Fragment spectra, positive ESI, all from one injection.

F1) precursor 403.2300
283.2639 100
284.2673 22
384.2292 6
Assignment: Tentative formulas, best first: C24H35O3S+ 0.32. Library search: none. Eluted at 1905 s.

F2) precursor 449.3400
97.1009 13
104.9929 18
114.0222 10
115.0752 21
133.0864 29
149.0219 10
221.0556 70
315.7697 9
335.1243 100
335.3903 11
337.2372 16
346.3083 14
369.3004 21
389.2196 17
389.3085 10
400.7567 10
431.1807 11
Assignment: Tentative composition C26H45N2O4+. A better scan would help confirm this. Eluted at 1906 s.

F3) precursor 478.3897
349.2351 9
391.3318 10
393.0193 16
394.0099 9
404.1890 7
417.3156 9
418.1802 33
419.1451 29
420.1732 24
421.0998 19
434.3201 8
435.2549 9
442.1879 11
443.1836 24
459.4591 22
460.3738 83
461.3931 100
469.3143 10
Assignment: Tentative composition C29H52NO4+. Eluted at 1914 s.

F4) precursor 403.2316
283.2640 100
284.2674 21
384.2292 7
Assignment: Tentative composition C20H35O8+. A better scan would help confirm this. Confidence 0.66. Eluted at 1920 s.

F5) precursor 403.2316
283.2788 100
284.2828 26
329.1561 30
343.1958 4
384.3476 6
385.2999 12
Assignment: Tentative composition C20H35O8+. A better scan would help confirm this. Much of the strong signal is not assigned to this ion. Eluted at 1921 s.

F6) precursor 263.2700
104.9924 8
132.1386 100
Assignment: Tentative composition C14H35N2O2+. Confidence 0.74. Eluted at 1924 s.
Fragment ions: 132.1386 C7H18NO+

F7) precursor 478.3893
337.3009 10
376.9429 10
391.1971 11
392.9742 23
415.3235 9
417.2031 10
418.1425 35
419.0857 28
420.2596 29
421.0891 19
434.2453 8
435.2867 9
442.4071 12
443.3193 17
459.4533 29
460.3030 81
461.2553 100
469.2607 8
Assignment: Tentative composition C29H52NO4+. Much of the strong signal is not assigned to this ion. Eluted at 1928 s.

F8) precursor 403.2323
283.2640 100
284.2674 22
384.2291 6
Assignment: Tentative composition C20H35O8+. Confidence 0.55. Eluted at 1931 s.

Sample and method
Species: Homo sapiens
MS platform: LTQ Velos ETD
Preparation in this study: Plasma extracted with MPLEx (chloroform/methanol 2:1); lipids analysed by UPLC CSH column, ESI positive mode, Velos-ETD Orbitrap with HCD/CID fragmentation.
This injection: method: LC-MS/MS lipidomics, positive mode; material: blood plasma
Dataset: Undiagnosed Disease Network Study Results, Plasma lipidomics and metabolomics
